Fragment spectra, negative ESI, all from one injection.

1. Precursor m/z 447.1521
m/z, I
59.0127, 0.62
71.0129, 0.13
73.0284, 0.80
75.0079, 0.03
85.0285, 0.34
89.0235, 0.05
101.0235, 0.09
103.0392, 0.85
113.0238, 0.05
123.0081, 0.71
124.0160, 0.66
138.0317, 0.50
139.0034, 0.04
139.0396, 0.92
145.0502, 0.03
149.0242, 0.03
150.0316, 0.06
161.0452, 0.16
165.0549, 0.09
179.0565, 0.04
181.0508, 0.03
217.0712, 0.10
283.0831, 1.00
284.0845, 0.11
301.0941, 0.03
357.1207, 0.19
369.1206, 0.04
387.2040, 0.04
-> Fragments with one fitting formula: 150.0316 C6H4N3O2-. Formula candidates: C20H23N4O8- (100% of fragment height). Collision energy 27.5.

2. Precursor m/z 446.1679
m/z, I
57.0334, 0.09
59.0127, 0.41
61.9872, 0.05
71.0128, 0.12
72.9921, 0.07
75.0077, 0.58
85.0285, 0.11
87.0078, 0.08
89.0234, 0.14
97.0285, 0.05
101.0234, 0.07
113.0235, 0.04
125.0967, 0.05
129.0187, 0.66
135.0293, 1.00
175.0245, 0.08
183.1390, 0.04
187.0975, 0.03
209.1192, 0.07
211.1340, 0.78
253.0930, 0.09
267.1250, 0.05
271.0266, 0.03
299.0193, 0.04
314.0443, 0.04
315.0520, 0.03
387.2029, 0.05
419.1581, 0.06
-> Fragment formulas: 419.1581 C19H23N4O7-, 211.1340 C12H19O3-, 209.1192 C12H17O3-, 175.0245 C6H7O6-. Ion formula probably C20H24N5O7-. Collision energy 27.5.

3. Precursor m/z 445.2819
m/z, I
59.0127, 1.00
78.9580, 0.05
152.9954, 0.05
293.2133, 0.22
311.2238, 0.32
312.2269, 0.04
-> Formula candidates: C24H37N4O4- (64% of fragment height). Collision energy 27.5.

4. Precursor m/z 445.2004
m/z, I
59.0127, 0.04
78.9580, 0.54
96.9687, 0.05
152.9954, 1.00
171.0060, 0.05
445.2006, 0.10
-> A weak lead: LPA 18:4;O, C21H35O8P, [M-H]-. Collision energy 27.5.

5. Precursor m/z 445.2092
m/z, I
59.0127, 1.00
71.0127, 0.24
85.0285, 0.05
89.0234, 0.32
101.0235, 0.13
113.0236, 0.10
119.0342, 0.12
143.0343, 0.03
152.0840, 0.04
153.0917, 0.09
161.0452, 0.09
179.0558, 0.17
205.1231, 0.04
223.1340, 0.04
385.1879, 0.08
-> Ion formula probably C21H33O10-. The call may need more than this one scan. Collision energy 27.5.

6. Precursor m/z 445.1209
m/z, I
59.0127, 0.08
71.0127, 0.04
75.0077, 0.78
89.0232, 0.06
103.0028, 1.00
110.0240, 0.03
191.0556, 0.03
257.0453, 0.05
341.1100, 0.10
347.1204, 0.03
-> Formula candidates: C16H21N4O11- (94% of fragment height). Collision energy 27.5.

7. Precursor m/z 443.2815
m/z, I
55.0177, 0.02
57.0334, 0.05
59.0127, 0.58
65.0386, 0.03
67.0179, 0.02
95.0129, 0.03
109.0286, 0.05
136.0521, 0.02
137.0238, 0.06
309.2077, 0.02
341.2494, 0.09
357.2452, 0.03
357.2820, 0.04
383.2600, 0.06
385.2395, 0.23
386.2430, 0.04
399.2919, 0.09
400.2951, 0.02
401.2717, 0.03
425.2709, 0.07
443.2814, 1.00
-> Losses from the precursor: H2O to 425.2709, CO2 to 399.2919, C2H4O2 to 383.2600. Collision energy 27.5.

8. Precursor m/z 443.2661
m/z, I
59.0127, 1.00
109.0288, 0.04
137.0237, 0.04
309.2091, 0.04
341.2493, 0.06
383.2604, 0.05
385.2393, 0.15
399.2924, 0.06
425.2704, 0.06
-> Formula candidates: C24H35N4O4- (72% of fragment height). Collision energy 27.5.

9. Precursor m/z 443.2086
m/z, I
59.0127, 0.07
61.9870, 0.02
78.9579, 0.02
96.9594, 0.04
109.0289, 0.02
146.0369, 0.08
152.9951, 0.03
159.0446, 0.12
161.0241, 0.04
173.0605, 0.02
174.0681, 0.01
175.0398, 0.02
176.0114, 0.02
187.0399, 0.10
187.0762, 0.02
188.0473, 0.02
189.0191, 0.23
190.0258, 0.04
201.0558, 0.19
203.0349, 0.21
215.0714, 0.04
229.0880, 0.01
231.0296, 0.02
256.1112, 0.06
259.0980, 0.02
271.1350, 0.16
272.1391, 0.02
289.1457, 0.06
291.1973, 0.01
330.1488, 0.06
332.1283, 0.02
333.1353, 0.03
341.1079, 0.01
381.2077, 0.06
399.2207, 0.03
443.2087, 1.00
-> Ion formula probably C25H31O7-. Collision energy 27.5.

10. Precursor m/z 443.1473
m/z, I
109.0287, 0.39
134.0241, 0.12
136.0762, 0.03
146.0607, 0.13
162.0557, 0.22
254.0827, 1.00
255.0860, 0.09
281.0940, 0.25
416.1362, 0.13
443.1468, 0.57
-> Losses from the precursor: HCN to 416.1362, C6H10O5 to 281.0940. Collision energy 27.5.

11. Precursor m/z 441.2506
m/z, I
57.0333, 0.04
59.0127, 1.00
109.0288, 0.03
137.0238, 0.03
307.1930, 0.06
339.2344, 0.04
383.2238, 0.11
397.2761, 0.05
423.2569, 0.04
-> Formula candidates: C24H33N4O4- (83% of fragment height). Collision energy 27.5.

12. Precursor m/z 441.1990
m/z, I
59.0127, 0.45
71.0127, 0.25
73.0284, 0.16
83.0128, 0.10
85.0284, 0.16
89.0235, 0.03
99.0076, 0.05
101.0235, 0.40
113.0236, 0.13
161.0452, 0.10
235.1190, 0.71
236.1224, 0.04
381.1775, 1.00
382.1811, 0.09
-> Losses from the precursor: C2H4O2 to 381.1775. Formula candidates: C19H29N4O8- (88% of fragment height). Collision energy 27.5.

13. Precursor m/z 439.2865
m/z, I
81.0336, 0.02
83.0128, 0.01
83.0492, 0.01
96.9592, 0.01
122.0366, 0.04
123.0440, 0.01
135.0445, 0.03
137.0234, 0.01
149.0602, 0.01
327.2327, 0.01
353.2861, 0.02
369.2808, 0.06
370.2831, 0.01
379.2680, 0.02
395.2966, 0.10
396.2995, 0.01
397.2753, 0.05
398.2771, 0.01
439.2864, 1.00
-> Losses from the precursor: CO2 to 395.2966, C3H2O3 to 353.2861. Fragments with one fitting formula: 122.0366 C5H4N3O-. Collision energy 27.5.

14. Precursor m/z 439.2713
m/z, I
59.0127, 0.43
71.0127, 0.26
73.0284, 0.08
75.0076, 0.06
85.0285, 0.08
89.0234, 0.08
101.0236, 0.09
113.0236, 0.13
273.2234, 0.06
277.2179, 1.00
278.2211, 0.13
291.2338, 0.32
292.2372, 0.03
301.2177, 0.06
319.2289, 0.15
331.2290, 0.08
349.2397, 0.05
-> Formula candidates: C25H35N4O3- (90% of fragment height). If right, neutral C25H36N4O3, [M-H]-. Collision energy 27.5.

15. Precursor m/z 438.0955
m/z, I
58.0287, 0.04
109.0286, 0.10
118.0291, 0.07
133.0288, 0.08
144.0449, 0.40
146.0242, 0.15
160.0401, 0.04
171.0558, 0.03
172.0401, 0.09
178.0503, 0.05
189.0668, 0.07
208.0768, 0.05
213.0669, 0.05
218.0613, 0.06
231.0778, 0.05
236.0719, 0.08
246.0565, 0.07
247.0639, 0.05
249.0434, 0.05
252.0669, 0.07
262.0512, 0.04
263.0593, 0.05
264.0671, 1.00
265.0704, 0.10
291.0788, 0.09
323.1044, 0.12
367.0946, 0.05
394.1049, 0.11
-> Unassigned. Collision energy 27.5.

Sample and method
Source given for the study: Macadamia ternifolia
Instrument: Q Exactive
Title: Reference metabolome of Macadamia ternifolia, several tissues, redundant spectra removed
